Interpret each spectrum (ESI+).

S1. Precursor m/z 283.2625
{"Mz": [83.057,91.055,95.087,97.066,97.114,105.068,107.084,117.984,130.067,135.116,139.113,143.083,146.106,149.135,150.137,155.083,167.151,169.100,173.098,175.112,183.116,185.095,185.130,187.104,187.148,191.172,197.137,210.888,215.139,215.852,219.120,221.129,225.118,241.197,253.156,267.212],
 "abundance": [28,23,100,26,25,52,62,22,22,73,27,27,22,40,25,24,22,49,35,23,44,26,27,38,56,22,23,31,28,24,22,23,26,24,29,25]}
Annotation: Tentative composition C18H35O2+. Some main peaks are unassigned, so the spectrum may be mixed. RT = 8.0 min

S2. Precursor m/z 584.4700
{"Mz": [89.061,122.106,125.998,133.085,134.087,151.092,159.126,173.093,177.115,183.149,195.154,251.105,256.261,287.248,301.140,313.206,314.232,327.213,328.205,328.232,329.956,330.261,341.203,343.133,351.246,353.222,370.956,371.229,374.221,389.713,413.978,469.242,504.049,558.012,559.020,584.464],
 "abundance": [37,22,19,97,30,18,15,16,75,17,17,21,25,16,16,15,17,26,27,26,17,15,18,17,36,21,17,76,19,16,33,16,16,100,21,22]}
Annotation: Tentative composition C30H66NO9+. This scan alone may not settle the call. RT = 8.0 min

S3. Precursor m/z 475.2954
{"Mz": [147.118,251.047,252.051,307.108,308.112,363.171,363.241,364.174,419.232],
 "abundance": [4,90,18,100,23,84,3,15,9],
 "assignment": ["C11H15+","","","C16H20O4P+","","C20H28O4P+","","","C24H36O4P+ loss of C4H8"]}
Annotation: Ion C28H44O4P+, likely [M+H]+ of C28H43O4P; structure open. Class: Organic phosphoric acids and derivatives. Confidence 0.89. RT = 8.1 min.
Ranked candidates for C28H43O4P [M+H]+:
0.30 bis(2,4-ditert-butylphenyl) hydrogen phosphate, CC(C)(C)c1ccc(OP(=O)(O)Oc2ccc(C(C)(C)C)cc2C(C)(C)C)c(C(C)(C)C)c1
0.07 bis(2,6-ditert-butylphenyl) hydrogen phosphate, CC(C)(C)c1cccc(C(C)(C)C)c1OP(=O)(O)Oc1c(C(C)(C)C)cccc1C(C)(C)C
0.04 CC(C)(C)CC(C)(C)c1ccc(OP(=O)(O)Oc2ccc(C(C)(C)CC(C)(C)C)cc2)cc1
0.03 bis(3,5-ditert-butylphenyl) hydrogen phosphate, CC(C)(C)c1cc(OP(=O)(O)Oc2cc(C(C)(C)C)cc(C(C)(C)C)c2)cc(C(C)(C)C)c1
0.56 none of these

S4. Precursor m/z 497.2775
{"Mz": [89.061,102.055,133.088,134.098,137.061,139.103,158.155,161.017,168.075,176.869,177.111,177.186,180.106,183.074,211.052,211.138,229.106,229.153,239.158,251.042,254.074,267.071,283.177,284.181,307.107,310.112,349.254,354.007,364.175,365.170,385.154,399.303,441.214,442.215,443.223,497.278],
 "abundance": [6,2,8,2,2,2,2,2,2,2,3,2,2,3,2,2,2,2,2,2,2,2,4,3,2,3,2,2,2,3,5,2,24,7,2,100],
 "assignment": ["","","","","","","","","","","","","","","","","","","","C10H13NaO4P+","","","","","","","","","","","C20H27NaO4P+","","C24H35NaO4P+ loss of C4H8","","","precursor"]}
Annotation: [M+Na]+ of C28H43O4P; best candidate, uncertain: bis(2,4-ditert-butylphenyl) hydrogen phosphate, CC(C)(C)c1ccc(OP(=O)(O)Oc2ccc(C(C)(C)C)cc2C(C)(C)C)c(C(C)(C)C)c1. Class: Organic phosphoric acids and derivatives. Another ion of the same compound would help confirm this. Confidence 0.54. RT = 8.1 min

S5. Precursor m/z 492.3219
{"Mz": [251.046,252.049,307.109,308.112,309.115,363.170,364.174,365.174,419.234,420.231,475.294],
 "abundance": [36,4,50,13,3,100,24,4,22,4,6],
 "assignment": ["C12H12O4P+","","C16H20O4P+","","","C20H28O4P+","","","C24H36O4P+ loss of C4H11N","","C28H44O4P+ loss of NH3"]}
Annotation: [M+NH4]+ of C28H43O4P; best candidate, uncertain: bis(2,4-ditert-butylphenyl) hydrogen phosphate, CC(C)(C)c1ccc(OP(=O)(O)Oc2ccc(C(C)(C)C)cc2C(C)(C)C)c(C(C)(C)C)c1. Class: Organic phosphoric acids and derivatives. Confidence 0.61. RT = 8.1 min.
Ranked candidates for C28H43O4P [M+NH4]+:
0.61 bis(2,4-ditert-butylphenyl) hydrogen phosphate, CC(C)(C)c1ccc(OP(=O)(O)Oc2ccc(C(C)(C)C)cc2C(C)(C)C)c(C(C)(C)C)c1
0.04 bis(2,6-ditert-butylphenyl) hydrogen phosphate, CC(C)(C)c1cccc(C(C)(C)C)c1OP(=O)(O)Oc1c(C(C)(C)C)cccc1C(C)(C)C
0.03 bis(3,5-ditert-butylphenyl) hydrogen phosphate, CC(C)(C)c1cc(OP(=O)(O)Oc2cc(C(C)(C)C)cc(C(C)(C)C)c2)cc(C(C)(C)C)c1
0.32 none of these

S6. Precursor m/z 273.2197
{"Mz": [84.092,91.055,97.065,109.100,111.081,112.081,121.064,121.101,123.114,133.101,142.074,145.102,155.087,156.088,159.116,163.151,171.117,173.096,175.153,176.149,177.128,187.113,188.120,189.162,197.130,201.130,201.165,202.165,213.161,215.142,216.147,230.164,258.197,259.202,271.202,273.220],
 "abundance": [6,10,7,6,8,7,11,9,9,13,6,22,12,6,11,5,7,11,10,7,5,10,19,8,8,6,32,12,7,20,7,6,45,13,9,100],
 "assignment": ["","C7H7+","C6H9O+","C8H13+","C7H11O+","","C8H9O+","C9H13+","","C10H13+","","C11H13+","","","C12H15+","","C13H15+","C12H13O+","","","C12H17O+ loss of C7H12","C13H15O+ loss of C6H14","","C14H21+ loss of C5H8O","","","C15H21+ loss of C4H8O","","C16H21+ loss of C3H8O","C15H19O+ loss of C4H10","","","","","","precursor"]}
Annotation: Ion C19H29O+, likely [M+H]+ of C19H28O; structure open. This scan alone may not settle the call. Confidence 0.82. RT = 8.2 min

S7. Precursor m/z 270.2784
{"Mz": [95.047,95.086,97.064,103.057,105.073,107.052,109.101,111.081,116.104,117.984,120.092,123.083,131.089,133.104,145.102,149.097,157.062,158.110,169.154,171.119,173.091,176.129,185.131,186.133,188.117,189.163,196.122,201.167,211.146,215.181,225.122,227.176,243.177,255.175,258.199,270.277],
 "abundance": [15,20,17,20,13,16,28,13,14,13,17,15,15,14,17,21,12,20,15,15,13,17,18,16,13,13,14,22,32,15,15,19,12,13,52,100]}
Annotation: Tentative composition C17H36NO+. This scan alone may not settle the call. Some main peaks are unassigned, so the spectrum may be mixed. RT = 8.2 min

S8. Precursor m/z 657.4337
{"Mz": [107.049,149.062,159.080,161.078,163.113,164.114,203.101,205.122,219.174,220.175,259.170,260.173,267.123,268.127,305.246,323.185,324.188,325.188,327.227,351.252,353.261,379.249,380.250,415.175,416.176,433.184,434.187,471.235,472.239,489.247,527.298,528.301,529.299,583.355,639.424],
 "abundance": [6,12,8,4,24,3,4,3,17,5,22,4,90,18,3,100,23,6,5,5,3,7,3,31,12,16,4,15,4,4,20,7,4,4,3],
 "assignment": ["C7H7O+","","C11H11O+","","C11H15O+","","","","C15H23O+","","C17H23O2+","","C14H19O5+","","","C18H27O5+","","","","C21H35O4+","","C22H35O5+","","C23H27O7+","","C23H29O8+","","C27H35O7+","","","C31H43O7+","","","",""]}
Annotation: [M+H]+ of C39H60O8; best candidate, uncertain: CC(C)(C)c1cc(CCC(=O)OCC(CO)(CO)COC(=O)CCc2cc(C(C)(C)C)c(O)c(C(C)(C)C)c2)cc(C(C)(C)C)c1O. Class: Benzene and substituted derivatives. Confidence 0.64. RT = 8.3 min.
Ranked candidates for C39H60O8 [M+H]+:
0.64 CC(C)(C)c1cc(CCC(=O)OCC(CO)(CO)COC(=O)CCc2cc(C(C)(C)C)c(O)c(C(C)(C)C)c2)cc(C(C)(C)C)c1O
0.07 CC(C)(C)c1cc(CCC(=O)OCC(C)(COC(=O)CCc2cc(C(C)(C)C)c(O)c(C(C)(C)C)c2)C(O)O)cc(C(C)(C)C)c1O
0.29 none of these

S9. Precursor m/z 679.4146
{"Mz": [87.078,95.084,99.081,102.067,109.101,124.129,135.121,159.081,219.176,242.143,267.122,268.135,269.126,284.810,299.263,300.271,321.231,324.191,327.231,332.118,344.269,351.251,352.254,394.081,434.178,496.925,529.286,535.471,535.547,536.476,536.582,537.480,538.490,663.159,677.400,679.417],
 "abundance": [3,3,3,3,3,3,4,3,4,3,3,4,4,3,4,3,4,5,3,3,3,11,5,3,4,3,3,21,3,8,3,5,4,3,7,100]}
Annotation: Tentative composition C39H60NaO8+. Another ion of the same compound would help confirm this. RT = 8.3 min

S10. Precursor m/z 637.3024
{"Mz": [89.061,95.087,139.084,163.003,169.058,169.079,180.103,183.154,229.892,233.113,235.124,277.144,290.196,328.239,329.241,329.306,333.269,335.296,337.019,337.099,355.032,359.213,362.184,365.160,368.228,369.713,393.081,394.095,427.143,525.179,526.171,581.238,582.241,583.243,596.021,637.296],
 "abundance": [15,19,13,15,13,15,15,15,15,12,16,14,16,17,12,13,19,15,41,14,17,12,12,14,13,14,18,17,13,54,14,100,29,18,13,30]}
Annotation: Neutral losses: C4H8 to 581.238. Fragments with one fitting formula: 95.087 C7H11+, 89.061 C4H9O2+. RT = 8.4 min

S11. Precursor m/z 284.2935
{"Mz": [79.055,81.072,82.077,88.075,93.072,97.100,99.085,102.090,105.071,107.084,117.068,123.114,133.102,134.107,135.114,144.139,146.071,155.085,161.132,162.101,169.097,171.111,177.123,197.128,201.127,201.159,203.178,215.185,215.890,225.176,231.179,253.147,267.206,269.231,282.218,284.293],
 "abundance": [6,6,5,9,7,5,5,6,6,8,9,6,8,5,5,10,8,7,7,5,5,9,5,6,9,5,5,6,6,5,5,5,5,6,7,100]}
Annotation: Tentative composition C18H38NO+. This scan alone may not settle the call. RT = 8.8 min

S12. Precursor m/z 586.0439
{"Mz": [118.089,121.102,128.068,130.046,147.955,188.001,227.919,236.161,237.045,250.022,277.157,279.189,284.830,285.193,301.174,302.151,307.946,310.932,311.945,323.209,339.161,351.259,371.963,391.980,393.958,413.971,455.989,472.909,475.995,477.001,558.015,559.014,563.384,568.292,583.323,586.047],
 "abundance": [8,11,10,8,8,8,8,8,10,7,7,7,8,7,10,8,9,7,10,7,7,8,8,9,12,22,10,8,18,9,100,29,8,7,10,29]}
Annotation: Neutral losses: C2H4 to 558.015. Fragments with one fitting formula: 121.102 C9H13+. RT = 9.0 min

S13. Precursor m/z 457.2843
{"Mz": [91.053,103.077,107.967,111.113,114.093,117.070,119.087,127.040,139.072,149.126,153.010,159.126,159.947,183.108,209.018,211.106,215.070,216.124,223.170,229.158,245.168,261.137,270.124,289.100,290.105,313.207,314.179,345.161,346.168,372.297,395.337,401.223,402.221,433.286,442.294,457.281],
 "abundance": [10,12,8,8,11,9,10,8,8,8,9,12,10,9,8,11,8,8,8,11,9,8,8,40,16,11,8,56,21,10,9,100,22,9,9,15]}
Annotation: Neutral losses: C4H8 to 401.223. Fragments with one fitting formula: 114.093 C6H12NO+, 103.077 C5H11O2+. RT = 9.0 min

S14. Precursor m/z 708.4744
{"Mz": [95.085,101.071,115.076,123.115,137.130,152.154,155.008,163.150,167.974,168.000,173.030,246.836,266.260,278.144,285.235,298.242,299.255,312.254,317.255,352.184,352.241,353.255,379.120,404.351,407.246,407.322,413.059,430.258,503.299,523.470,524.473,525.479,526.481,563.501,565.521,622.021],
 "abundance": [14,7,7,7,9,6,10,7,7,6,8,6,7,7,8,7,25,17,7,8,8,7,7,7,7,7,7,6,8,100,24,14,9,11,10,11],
 "assignment": ["C7H11+","","C6H11O2+","C9H15+","","","","","","","","","","","","","C18H35O3+","C18H34NO3+","","","","C17H37O7+","","C26H46NO2+","","","","C18H41NO8P+","C22H48O10P+","","","","","","",""]}
Annotation: A weak lead: PS 30:0, C36H70NO10P, [M+H]+. Confidence 0.57. RT = 9.0 min

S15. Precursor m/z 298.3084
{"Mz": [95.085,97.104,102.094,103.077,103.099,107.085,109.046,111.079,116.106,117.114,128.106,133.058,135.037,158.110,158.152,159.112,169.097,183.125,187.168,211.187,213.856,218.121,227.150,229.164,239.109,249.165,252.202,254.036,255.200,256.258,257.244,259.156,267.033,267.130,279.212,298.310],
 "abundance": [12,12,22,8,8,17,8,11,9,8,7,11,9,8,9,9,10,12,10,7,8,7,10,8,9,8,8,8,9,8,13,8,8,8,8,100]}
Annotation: Tentative composition C19H40NO+. This scan alone may not settle the call. RT = 9.0 min

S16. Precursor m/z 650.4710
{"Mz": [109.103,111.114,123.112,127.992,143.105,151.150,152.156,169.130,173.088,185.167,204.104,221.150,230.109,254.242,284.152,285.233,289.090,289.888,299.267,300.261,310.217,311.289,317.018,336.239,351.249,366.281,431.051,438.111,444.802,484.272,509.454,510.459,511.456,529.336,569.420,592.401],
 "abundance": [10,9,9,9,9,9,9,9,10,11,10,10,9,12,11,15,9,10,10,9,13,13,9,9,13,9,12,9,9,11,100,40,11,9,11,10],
 "assignment": ["C8H13+","","","","","C11H19+","","","","","C12H14NO2+","","","","C14H22NO5+","","","","","","","","","","","","","","","","C32H61O4+","","","","C29H62O8P+ loss of C5H7N","C30H59NO8P+ loss of C4H10"]}
Annotation: Tentative composition C34H69NO8P+. Class: Glycerophospholipids. Confidence 0.74. RT = 9.1 min

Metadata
Source given for the study: environmental samples
Mass spectrometer: maXis
Preparation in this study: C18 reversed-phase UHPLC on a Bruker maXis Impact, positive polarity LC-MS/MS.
Material: bacterial isolate
Setting: cave
Data set: Cave Bacteria Metabolic Profiling
